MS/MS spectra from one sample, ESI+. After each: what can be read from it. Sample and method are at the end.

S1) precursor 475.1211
m=124.0483 i=36
m=139.0391 i=196 [C7H7O3+]
m=140.0402 i=44
m=161.0181 i=33
m=219.0200 i=42
m=313.0717 i=38
m=323.0748 i=41
m=475.1202 i=1000 [C21H24NaO11+ (precursor)]
Annotation: Likely Catechin 3-O-glucose, OCC1OC(OC2Cc3c(O)cc(O)cc3OC2c2ccc(O)c(O)c2)C(O)C(O)C1O or a close isomer (C21H24O11, [M+Na]+). RT 147 s.
Chance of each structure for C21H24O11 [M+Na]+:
- Catechin 3-O-glucose, OCC1OC(OC2Cc3c(O)cc(O)cc3OC2c2ccc(O)c(O)c2)C(O)C(O)C1O (0.79)
- not listed (0.21)

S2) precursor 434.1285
m=119.0495 i=142 [C8H7O+]
m=127.0383 i=128 [C6H7O3+]
m=147.0435 i=238 [C9H7O2+]
m=157.0395 i=43
m=175.0388 i=602 [C10H7O3+]
m=176.0434 i=51
m=207.0641 i=1000 [C11H11O4+]
m=208.0708 i=113
Annotation: [M+NH4]+ of C17H20O12; best candidate, uncertain: 2-O-sinapoyl-glucaric acid, COc1cc(C=CC(=O)OC(C(=O)O)C(O)C(O)C(O)C(=O)O)cc(OC)c1O. RT 155 s.
Chance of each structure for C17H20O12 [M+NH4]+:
- 2-O-sinapoyl-glucaric acid, COc1cc(C=CC(=O)OC(C(=O)O)C(O)C(O)C(O)C(=O)O)cc(OC)c1O (0.54)
- COc1cc(C=CC(=O)O)cc(OC)c1OC(=O)C(O)C(O)C(O)C(O)C(=O)O (0.05)
- not listed (0.41)

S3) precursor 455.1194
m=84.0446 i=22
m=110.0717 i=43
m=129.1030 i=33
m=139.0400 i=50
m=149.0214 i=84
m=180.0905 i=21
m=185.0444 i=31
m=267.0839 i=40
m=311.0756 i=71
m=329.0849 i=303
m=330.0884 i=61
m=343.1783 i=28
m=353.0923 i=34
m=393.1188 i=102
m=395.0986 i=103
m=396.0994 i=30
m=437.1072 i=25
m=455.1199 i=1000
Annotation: Precursor loses C2H4O2 to 395.0986. By mass alone: 129.1030 C6H13N2O+, 84.0446 C4H6NO+. RT 185 s.

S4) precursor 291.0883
m=119.0502 i=65
m=123.0446 i=582 [C7H7O2+]
m=124.0495 i=36
m=139.0396 i=1000 [C7H7O3+]
m=140.0434 i=62
m=143.0497 i=41 [C10H7O+]
m=147.0446 i=293 [C9H7O2+]
m=161.0606 i=172 [C10H9O2+]
m=165.0553 i=68 [C9H9O3+]
m=179.0708 i=72 [C10H11O3+]
m=189.0554 i=43 [C11H9O3+]
m=207.0663 i=136 [C11H11O4+ (loss of C4H4O2)]
Annotation: Likely epicatechin, Oc1cc(O)c2c(c1)OC(c1ccc(O)c(O)c1)C(O)C2 or a close isomer (C15H14O6, [M+H]+). RT 185 s.
Chance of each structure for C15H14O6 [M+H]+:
- epicatechin, Oc1cc(O)c2c(c1)OC(c1ccc(O)c(O)c1)C(O)C2 (0.42)
- not listed (0.58)

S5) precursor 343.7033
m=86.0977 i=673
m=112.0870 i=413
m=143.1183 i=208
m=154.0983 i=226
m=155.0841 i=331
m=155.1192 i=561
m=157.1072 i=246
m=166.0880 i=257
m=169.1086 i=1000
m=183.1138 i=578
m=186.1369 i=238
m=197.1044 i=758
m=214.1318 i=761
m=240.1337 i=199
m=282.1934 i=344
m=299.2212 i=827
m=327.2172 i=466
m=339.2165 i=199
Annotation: By mass alone: 143.1183 C7H15N2O+. RT 186 s.

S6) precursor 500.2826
m=86.0979 i=140
m=112.0867 i=66 [C5H10N3+]
m=113.0703 i=48 [C5H9N2O+]
m=120.0694 i=45
m=177.0547 i=91 [C10H9O3+]
m=181.0977 i=51 [C9H13N2O2+]
m=240.1443 i=105
m=251.1155 i=158
m=268.1397 i=398
m=269.1341 i=60
m=286.1508 i=126 [C11H20N5O4+]
m=364.1952 i=60
m=399.2352 i=193 [C17H31N6O5+]
m=400.2402 i=90
m=438.2809 i=169 [C20H36N7O4+ (loss of CH2O3)]
m=439.2820 i=45
m=482.2730 i=45 [C21H36N7O6+ (loss of H2O)]
m=500.2826 i=1000 [C21H38N7O7+ (precursor)]
Annotation: Ion formula probably C21H38N7O7+. RT 98 s.

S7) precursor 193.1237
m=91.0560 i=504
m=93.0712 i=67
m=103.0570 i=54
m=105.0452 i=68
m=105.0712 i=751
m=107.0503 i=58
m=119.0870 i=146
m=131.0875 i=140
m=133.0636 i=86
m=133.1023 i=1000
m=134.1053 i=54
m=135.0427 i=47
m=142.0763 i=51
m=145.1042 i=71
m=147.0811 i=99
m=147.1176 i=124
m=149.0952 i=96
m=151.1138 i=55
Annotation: Precursor loses CH2O2 to 147.1176, C2H4O2 to 133.1023. By mass alone: 147.1176 C11H15+. RT 189 s.

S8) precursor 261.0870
m=115.0563 i=32
m=118.0638 i=36
m=140.0511 i=41
m=142.0642 i=218 [C10H8N+]
m=145.0762 i=83 [C9H9N2+]
m=170.0586 i=1000 [C11H8NO+ (loss of C2H5NO3)]
m=171.0643 i=122
m=172.0052 i=31
m=188.0695 i=284 [C11H10NO2+ (loss of C2H3NO2)]
m=189.0718 i=40
Annotation: [M+H]+ of C13H12N2O4; best candidate, uncertain: O=C(O)C1Cc2c([nH]c3ccccc23)C(C(=O)O)N1. RT 111 s.
Chance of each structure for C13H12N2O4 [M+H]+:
- O=C(O)C1Cc2c([nH]c3ccccc23)C(C(=O)O)N1 (0.59)
- not listed (0.41)

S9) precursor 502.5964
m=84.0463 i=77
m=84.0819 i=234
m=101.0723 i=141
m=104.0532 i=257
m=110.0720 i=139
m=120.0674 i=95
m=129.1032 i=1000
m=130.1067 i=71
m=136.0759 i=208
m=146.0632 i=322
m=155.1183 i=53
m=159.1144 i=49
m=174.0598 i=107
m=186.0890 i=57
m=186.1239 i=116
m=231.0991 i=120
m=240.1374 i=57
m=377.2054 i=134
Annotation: By mass alone: 155.1183 C8H15N2O+, 136.0759 C8H10NO+, 129.1032 C6H13N2O+. Possible markers: 136.0759 (tyrosine immonium). RT 179 s.

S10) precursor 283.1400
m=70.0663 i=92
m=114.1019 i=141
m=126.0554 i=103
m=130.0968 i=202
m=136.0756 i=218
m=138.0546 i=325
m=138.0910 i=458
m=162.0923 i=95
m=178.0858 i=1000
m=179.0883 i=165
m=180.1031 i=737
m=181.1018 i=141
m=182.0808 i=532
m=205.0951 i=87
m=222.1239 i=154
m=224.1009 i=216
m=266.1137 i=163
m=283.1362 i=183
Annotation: Precursor loses NH3 to 266.1137. By mass alone: 130.0968 C5H12N3O+, 126.0554 C6H8NO2+, 114.1019 C5H12N3+. RT 138 s.

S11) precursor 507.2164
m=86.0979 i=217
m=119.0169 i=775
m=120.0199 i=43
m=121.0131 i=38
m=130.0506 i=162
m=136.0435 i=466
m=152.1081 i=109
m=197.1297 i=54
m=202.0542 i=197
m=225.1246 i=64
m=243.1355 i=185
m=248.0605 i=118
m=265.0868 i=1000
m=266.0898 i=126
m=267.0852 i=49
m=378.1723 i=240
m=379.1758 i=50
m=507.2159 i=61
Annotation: Precursor loses C5H7NO3 to 378.1723. By mass alone: 130.0506 C5H8NO3+. RT 184 s.

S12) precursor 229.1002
m=70.0676 i=57
m=84.0441 i=31
m=107.0859 i=31
m=125.0714 i=457 [C6H9N2O+]
m=149.0950 i=54 [C10H13O+ (loss of H4N2OS)]
m=153.1026 i=107 [C8H13N2O+ (loss of C2H4OS)]
m=167.1060 i=60 [C10H15O2+ (loss of H2N2S)]
m=181.0974 i=1000 [C9H13N2O2+ (loss of CH4S)]
m=182.1025 i=72
Annotation: [M+H]+ of C10H16N2O2S; a weak lead is cyclo(methionylpropyl), CSCCC1NC(=O)C2CCCN2C1=O or something close to it. RT 156 s.
Chance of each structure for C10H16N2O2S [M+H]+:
- cyclo(methionylpropyl), CSCCC1NC(=O)C2CCCN2C1=O (0.60)
- not listed (0.40)

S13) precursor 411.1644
m=131.0849 i=22 [C10H11+]
m=145.0280 i=68 [C9H5O2+]
m=145.1005 i=21 [C11H13+]
m=177.0558 i=72
m=199.0375 i=38
m=203.0523 i=418 [C6H12NaO6+]
m=204.0602 i=23
m=209.1207 i=25
m=211.1180 i=23 [C8H19O6+]
m=231.1003 i=74 [C12H16NaO3+]
m=233.0254 i=75 [C6H10NaO8+]
m=249.1100 i=31 [C12H18NaO4+]
m=265.0786 i=35
m=283.0866 i=58
m=307.0891 i=21
m=325.0962 i=26
m=409.1076 i=24
m=411.1639 i=1000 [C18H28NaO9+ (precursor)]
Annotation: Ion formula probably C18H28NaO9+. RT 173 s.

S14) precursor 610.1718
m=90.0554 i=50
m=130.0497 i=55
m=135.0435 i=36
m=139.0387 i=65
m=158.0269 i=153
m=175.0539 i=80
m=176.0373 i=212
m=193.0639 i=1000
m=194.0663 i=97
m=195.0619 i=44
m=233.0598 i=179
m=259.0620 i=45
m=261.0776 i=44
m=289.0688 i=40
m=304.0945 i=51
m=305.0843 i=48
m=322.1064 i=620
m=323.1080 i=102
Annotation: By mass alone: 130.0497 C5H8NO3+. Tentative formulas, best first: C20H37NO18P+ (score 0.25, explains 97%). RT 165 s.

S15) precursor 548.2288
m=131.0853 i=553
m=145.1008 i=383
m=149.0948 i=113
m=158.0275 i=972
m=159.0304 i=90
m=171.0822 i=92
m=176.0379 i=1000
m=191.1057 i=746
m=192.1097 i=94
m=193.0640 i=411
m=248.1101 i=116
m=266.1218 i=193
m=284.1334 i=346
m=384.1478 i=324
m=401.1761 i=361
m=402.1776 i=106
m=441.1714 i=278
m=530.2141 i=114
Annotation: By mass alone: 145.1008 C11H13+, 131.0853 C10H11+. RT 165 s.

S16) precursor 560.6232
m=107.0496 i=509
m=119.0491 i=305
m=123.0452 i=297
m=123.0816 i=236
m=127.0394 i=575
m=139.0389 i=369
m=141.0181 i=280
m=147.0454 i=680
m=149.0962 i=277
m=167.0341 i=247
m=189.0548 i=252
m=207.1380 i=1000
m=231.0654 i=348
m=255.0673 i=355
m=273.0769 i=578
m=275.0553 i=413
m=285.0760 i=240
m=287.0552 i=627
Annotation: By mass alone: 127.0394 C6H7O3+, 107.0496 C7H7O+. RT 177 s.

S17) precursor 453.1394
m=123.0439 i=322 [C7H7O2+]
m=139.0388 i=1000 [C7H7O3+]
m=140.0417 i=81
m=147.0433 i=139 [C9H7O2+]
m=165.0548 i=178 [C9H9O3+]
m=179.0710 i=36
m=207.0647 i=177 [C11H11O4+]
m=243.0653 i=31
m=291.0864 i=292 [C15H15O6+]
m=292.0888 i=43
Annotation: [M+H]+ of C21H24O11; a weak lead is Catechin 7-O-glucopyranoside, OCC1OC(Oc2cc(O)c3c(c2)OC(c2ccc(O)c(O)c2)C(O)C3)C(O)C(O)C1O or something close to it. Likely class: Flavonoids. RT 148 s.
Chance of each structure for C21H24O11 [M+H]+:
- Catechin 7-O-glucopyranoside, OCC1OC(Oc2cc(O)c3c(c2)OC(c2ccc(O)c(O)c2)C(O)C3)C(O)C(O)C1O (0.42)
- Catechin-5-O-glucoside, OCC1OC(Oc2cc(O)cc3c2CC(O)C(c2ccc(O)c(O)c2)O3)C(O)C(O)C1O (0.17)
- Catechin 4'-O-glucopyranoside, OCC1OC(Oc2ccc(C3Oc4cc(O)cc(O)c4CC3O)cc2O)C(O)C(O)C1O (0.07)
- Catechin 3'-glucoside, OCC1OC(Oc2cc(C3Oc4cc(O)cc(O)c4CC3O)ccc2O)C(O)C(O)C1O (0.05)
- not listed (0.29)

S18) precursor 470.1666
m=123.0445 i=301 [C7H7O2+]
m=139.0386 i=1000 [C7H7O3+]
m=140.0411 i=92
m=147.0431 i=96 [C9H7O2+]
m=151.0403 i=33
m=161.0605 i=32
m=165.0541 i=196 [C9H9O3+]
m=207.0657 i=111 [C11H11O4+]
m=273.0758 i=49 [C15H13O5+]
m=291.0855 i=669 [C15H15O6+]
m=292.0891 i=127
Annotation: [M+NH4]+ of C21H24O11; a weak lead is Catechin 7-O-glucopyranoside, OCC1OC(Oc2cc(O)c3c(c2)OC(c2ccc(O)c(O)c2)C(O)C3)C(O)C(O)C1O or something close to it. Likely class: Flavonoids. RT 150 s.
Chance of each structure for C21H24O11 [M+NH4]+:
- Catechin 7-O-glucopyranoside, OCC1OC(Oc2cc(O)c3c(c2)OC(c2ccc(O)c(O)c2)C(O)C3)C(O)C(O)C1O (0.38)
- Catechin 3-O-glucose, OCC1OC(OC2Cc3c(O)cc(O)cc3OC2c2ccc(O)c(O)c2)C(O)C(O)C1O (0.11)
- Catechin-5-O-glucoside, OCC1OC(Oc2cc(O)cc3c2CC(O)C(c2ccc(O)c(O)c2)O3)C(O)C(O)C1O (0.10)
- Catechin 3'-glucoside, OCC1OC(Oc2cc(C3Oc4cc(O)cc(O)c4CC3O)ccc2O)C(O)C(O)C1O (0.04)
- Catechin 4'-O-glucopyranoside, OCC1OC(Oc2ccc(C3Oc4cc(O)cc(O)c4CC3O)cc2O)C(O)C(O)C1O (0.04)
- not listed (0.33)

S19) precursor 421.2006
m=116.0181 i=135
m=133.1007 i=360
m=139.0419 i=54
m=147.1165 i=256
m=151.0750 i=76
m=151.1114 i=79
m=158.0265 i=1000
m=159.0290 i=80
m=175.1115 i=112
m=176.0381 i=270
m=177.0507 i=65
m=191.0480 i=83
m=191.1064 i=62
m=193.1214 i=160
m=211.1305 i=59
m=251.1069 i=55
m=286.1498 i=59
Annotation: By mass alone: 147.1165 C11H15+, 133.1007 C10H13+. RT 111 s.

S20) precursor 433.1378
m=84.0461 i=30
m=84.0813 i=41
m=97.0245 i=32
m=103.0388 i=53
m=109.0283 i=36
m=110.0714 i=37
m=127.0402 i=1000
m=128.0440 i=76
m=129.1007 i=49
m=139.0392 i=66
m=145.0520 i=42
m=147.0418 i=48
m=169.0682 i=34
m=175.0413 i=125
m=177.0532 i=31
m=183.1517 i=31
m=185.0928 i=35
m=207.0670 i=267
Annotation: By mass alone: 139.0392 C7H7O3+, 103.0388 C4H7O3+. RT 188 s.

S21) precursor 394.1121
m=74.0072 i=88
m=84.0454 i=108 [C4H6NO+]
m=104.9827 i=82
m=105.9791 i=102
m=126.0554 i=297 [C6H8NO2+]
m=127.0510 i=208 [C5H7N2O2+]
m=130.0495 i=66 [C5H8NO3+]
m=144.0663 i=283 [C6H10NO3+]
m=145.0605 i=259 [C5H9N2O3+]
m=148.0248 i=345
m=159.0760 i=38
m=181.0597 i=55 [C8H9N2O3+]
m=191.0488 i=1000
m=192.0513 i=82
m=193.0478 i=42
m=199.0679 i=45
m=257.0597 i=58 [C10H13N2O4S+]
m=265.0676 i=83 [C9H17N2O3S2+]
Annotation: Ion formula probably C14H24N3O6S2+. RT 176 s.
Chance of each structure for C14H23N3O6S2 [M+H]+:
- C=CCSSCC(NC(=O)CCC(N)C(=O)O)C(=O)NC(C)C(=O)O (in silico) (0.13)
- not listed (0.87)

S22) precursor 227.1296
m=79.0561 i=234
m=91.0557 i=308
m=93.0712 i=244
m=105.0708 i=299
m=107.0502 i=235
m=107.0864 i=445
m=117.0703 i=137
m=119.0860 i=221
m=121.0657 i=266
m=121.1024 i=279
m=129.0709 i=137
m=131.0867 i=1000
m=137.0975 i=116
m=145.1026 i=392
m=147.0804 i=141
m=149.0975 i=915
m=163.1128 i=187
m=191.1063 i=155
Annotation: Precursor loses CH2O2 + H2O to 163.1128. By mass alone: 121.0657 C8H9O+, 119.0860 C9H11+, 107.0864 C8H11+, 105.0708 C8H9+. RT 191 s.

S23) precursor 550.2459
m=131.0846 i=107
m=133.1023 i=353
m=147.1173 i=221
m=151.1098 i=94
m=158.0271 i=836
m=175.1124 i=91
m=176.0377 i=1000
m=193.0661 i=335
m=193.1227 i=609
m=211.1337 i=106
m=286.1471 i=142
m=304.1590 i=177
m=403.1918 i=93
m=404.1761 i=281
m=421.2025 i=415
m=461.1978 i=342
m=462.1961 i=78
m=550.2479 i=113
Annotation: Precursor loses C5H7NO3 to 421.2025. By mass alone: 147.1173 C11H15+, 131.0846 C10H11+. RT 170 s.

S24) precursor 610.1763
m=90.0563 i=43
m=130.0505 i=73 [C5H8NO3+]
m=135.0448 i=107 [C8H7O2+]
m=139.0400 i=116
m=151.0402 i=65
m=158.0284 i=226 [C2H8NO7+]
m=163.0402 i=56
m=175.0549 i=108
m=176.0389 i=265
m=193.0655 i=1000 [C14H9O+]
m=194.0687 i=95
m=195.0616 i=43
m=233.0607 i=223 [C16H9O2+]
m=261.0765 i=56 [C14H13O5+]
m=271.0617 i=51
m=289.0724 i=71
m=322.1092 i=520 [C19H16NO4+]
m=323.1125 i=83
Annotation: Ion formula probably C27H32NO15+. RT 189 s.

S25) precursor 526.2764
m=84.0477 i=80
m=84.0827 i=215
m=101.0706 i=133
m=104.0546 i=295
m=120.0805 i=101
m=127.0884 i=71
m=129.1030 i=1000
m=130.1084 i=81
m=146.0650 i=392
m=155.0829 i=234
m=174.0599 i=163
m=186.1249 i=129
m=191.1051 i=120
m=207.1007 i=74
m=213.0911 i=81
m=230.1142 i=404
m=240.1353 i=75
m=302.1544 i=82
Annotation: By mass alone: 129.1030 C6H13N2O+, 120.0805 C8H10N+, 101.0706 C4H9N2O+. RT 188 s.

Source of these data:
Source given for the study: food metagenome
MS platform: maXis
Study design: Untargeted metabolomics of a plate of diverse complex foods from the Global FoodOmics project, extracted with ethanol. The runs cover many different foods with no controlled comparison, plus solvent blanks and a standard mix.
Preparation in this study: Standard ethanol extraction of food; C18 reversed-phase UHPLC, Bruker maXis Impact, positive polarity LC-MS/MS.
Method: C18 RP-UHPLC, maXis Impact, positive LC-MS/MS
Extract: ethanol
Data set: GFOP - Food - Plate13 complex
